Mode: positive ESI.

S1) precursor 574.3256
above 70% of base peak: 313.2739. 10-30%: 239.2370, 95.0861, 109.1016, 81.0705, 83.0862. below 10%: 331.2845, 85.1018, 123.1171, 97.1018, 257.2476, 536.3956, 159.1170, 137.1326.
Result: A weak lead: SQMG 16:0, C25H48O11S, [M+NH4]+. RT = 10.6 min.
Peak assignments: 81.0705 = C6H9+; 83.0862 = C6H11+; 85.1018 = C6H13+; 95.0861 = C7H11+; 97.1018 = C7H13+; 109.1016 = C8H13+; 123.1171 = C9H15+; 239.2370 = C16H31O+; 257.2476 = C16H33O2+; 313.2739 = C19H37O3+; 331.2845 = C19H39O4+

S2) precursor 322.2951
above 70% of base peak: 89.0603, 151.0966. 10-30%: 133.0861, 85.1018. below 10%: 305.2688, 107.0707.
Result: Tentatively 2-[2-(2-undecoxyethoxy)ethoxy]ethanol, CCCCCCCCCCCOCCOCCOCCO or a related isomer (C17H36O4, [M+NH4]+). Class: Organooxygen compounds. RT = 10.6 min.
Possible structures for C17H36O4 [M+NH4]+ (probability): 0.69 2-[2-(2-undecoxyethoxy)ethoxy]ethanol, CCCCCCCCCCCOCCOCCOCCO; 0.07 2-[2-[2-(9-methyldecoxy)ethoxy]ethoxy]ethanol, CC(C)CCCCCCCCOCCOCCOCCO; 0.24 something else
Peak assignments: 85.1018 = C6H13+; 107.0707 = C4H11O3+; 151.0966 = C6H15O4+; 305.2688 = C17H37O4+ (NH3 lost)

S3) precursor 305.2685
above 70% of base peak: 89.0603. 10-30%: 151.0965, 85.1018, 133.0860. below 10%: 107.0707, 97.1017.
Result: [M+H]+ of C17H36O4; probably 2-[2-(2-undecoxyethoxy)ethoxy]ethanol, CCCCCCCCCCCOCCOCCOCCO or a near isomer. Class: Organooxygen compounds. RT = 10.6 min.
Possible structures for C17H36O4 [M+H]+ (probability): 0.71 2-[2-(2-undecoxyethoxy)ethoxy]ethanol, CCCCCCCCCCCOCCOCCOCCO; 0.03 2-[2-[2-(8-methyldecoxy)ethoxy]ethoxy]ethanol, CCC(C)CCCCCCCOCCOCCOCCO; 0.26 something else
Peak assignments: 85.1018 = C6H13+; 107.0707 = C4H11O3+; 151.0965 = C6H15O4+

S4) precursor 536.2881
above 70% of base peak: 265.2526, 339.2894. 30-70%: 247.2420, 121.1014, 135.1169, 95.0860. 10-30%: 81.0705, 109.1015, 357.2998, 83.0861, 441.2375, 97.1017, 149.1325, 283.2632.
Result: Low-mass fragments fit 149.1325 C11H17+, 135.1169 C10H15+, 121.1014 C9H13+, 109.1015 C8H13+, 97.1017 C7H13+, 95.0860 C7H11+, 83.0861 C6H11+, 81.0705 C6H9+. RT = 10.7 min

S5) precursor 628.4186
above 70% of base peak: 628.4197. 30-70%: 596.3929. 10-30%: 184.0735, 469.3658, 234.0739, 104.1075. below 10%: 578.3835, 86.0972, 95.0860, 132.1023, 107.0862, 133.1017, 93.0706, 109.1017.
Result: Low-mass fragments fit 132.1023 C6H14NO2+, 109.1017 C8H13+, 107.0862 C8H11+, 104.1075 C5H14NO+, 95.0860 C7H11+, 93.0706 C7H9+, 86.0972 C5H12N+. Often a marker: 104.1075 (choline); isomers are possible. Ranked ion formulas (unconfirmed): C30H63NO10P+, score 0.24. RT = 10.7 min

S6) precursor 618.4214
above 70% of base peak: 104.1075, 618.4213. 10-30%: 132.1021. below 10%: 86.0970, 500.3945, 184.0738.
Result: Best ion formula, uncertain: C32H60NO10+. This scan alone may not settle the call. RT = 10.7 min

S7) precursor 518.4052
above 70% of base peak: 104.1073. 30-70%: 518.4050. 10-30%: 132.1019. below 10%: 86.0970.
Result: Tentatively LDGCC 18:0, CCCCCCCCCCCCCCCCCC(=O)OCC(O)COC(OCC[N+](C)(C)C)C(=O)[O-] or a related isomer (C28H55NO7, [M+H]+). RT = 10.7 min.
Possible structures for C28H55NO7 [M+H]+ (probability): 0.61 LDGCC 18:0, CCCCCCCCCCCCCCCCCC(=O)OCC(O)COC(OCC[N+](C)(C)C)C(=O)[O-]; 0.39 something else
Peak assignments: 86.0970 = C5H12N+; 104.1073 = C5H14NO+; 132.1019 = C6H14NO2+; 518.4050 = C28H56NO7+ (precursor)

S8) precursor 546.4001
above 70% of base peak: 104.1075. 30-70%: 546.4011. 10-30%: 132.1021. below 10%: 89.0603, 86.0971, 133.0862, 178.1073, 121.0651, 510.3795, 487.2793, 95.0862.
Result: Best ion formula, uncertain: C29H56NO8+. RT = 10.7 min

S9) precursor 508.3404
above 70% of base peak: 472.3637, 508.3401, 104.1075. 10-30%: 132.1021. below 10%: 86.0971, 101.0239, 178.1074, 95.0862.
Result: Low-mass fragments fit 132.1021 C6H14NO2+, 104.1075 C5H14NO+. Often a marker: 104.1075 (choline); isomers are possible. RT = 10.7 min

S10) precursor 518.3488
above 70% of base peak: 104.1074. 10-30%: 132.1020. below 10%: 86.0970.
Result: Best ion formula, uncertain: C30H48NO6+. This scan alone may not settle the call. RT = 10.7 min.
Peak assignments: 86.0970 = C5H12N+; 104.1074 = C5H14NO+; 132.1020 = C6H14NO2+

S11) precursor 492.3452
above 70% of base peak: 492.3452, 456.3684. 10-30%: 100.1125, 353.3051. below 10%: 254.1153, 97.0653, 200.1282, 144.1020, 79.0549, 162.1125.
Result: Low-mass fragments fit 100.1125 C6H14N+, 97.0653 C6H9O+. RT = 10.8 min

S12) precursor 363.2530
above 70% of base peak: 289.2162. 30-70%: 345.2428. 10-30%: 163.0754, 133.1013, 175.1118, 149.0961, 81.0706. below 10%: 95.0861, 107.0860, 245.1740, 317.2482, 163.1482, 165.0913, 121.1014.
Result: Ion C22H35O4+, likely [M+H]+ of C22H34O4; structure open. RT = 10.8 min.
Peak assignments: 81.0706 = C6H9+; 95.0861 = C7H11+; 107.0860 = C8H11+; 121.1014 = C9H13+; 149.0961 = C10H13O+; 163.0754 = C10H11O2+; 163.1482 = C12H19+; 165.0913 = C10H13O2+; 175.1118 = C12H15O+; 317.2482 = C21H33O2+ (CH2O2 lost); 345.2428 = C22H33O3+ (H2O lost)

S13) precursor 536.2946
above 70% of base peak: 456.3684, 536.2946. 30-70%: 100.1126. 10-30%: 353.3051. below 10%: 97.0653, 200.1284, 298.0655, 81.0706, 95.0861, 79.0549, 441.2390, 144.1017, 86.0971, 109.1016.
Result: Low-mass fragments fit 100.1126 C6H14N+, 97.0653 C6H9O+. RT = 10.8 min

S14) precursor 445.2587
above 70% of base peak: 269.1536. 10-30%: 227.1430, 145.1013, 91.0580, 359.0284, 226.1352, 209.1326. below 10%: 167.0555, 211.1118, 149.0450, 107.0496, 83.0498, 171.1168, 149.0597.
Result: Ion C26H37O6+, likely [M+H]+ of C26H36O6; structure open. RT = 10.9 min.
Peak assignments: 83.0498 = C5H7O+; 107.0496 = C7H7O+; 149.0450 = C5H9O5+; 149.0597 = C9H9O2+; 167.0555 = C5H11O6+; 171.1168 = C13H15+; 209.1326 = C16H17+; 211.1118 = C15H15O+; 226.1352 = C16H18O+•; 227.1430 = C16H19O+; 269.1536 = C18H21O2+

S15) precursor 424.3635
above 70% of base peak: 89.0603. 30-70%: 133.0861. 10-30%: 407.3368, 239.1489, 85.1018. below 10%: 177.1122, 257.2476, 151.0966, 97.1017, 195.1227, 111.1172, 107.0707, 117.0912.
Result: [M+NH4]+ of C22H46O6; probably Laureth-5, CCCCCCCCCCCCOCCOCCOCCOCCOCCO or a near isomer. Class: Organooxygen compounds. RT = 10.9 min.
Possible structures for C22H46O6 [M+NH4]+ (probability): 0.82 Laureth-5, CCCCCCCCCCCCOCCOCCOCCOCCOCCO; 0.18 something else
Peak assignments: 85.1018 = C6H13+; 151.0966 = C6H15O4+; 239.1489 = C10H23O6+; 407.3368 = C22H47O6+ (NH3 lost)

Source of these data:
Source given for the study: environmental samples
Acquired on: Q Exactive
Preparation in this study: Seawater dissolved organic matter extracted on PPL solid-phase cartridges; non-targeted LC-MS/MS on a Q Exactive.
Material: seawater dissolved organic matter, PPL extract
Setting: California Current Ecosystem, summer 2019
Extract: PPL solid-phase extraction
Data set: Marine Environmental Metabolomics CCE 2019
